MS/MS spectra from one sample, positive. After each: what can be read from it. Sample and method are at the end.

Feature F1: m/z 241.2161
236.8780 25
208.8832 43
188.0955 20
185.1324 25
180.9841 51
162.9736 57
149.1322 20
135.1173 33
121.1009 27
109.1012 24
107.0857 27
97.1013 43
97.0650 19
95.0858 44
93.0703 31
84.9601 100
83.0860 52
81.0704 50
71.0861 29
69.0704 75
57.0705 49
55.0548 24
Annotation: Low-mass fragments fit 109.1012 C8H13+, 97.1013 C7H13+, 97.0650 C6H9O+, 95.0858 C7H11+, 83.0860 C6H11+, 81.0704 C6H9+, 71.0861 C5H11+, 69.0704 C5H9+, 57.0705 C4H9+, 55.0548 C4H7+. tR 5.0 min.

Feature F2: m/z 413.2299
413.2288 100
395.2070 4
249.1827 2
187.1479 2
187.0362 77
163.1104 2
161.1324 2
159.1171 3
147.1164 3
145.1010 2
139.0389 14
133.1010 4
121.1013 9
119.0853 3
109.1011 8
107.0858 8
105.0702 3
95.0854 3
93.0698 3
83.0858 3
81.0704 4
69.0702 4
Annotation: Low-mass fragments fit 139.0389 C7H7O3+, 109.1011 C8H13+, 107.0858 C8H11+. tR 5.0 min.

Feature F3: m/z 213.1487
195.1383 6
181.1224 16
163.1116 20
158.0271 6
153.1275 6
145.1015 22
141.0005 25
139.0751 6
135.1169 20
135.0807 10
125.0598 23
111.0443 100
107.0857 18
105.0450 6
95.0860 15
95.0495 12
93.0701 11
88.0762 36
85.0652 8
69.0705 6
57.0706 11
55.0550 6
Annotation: Low-mass fragments fit 153.1275 C10H17O+, 125.0598 C7H9O2+, 111.0443 C6H7O2+, 107.0857 C8H11+, 95.0860 C7H11+, 95.0495 C6H7O+, 93.0701 C7H9+, 85.0652 C5H9O+, 69.0705 C5H9+, 57.0706 C4H9+. tR 5.0 min.

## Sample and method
Species: Euphorbiaceae
Instrument: Q-Exactive Plus
Preparation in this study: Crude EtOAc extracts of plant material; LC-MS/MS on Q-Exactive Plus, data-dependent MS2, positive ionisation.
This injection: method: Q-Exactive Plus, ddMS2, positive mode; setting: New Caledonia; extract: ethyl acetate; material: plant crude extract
Study: New Caledonian Euphorbiaceae part2
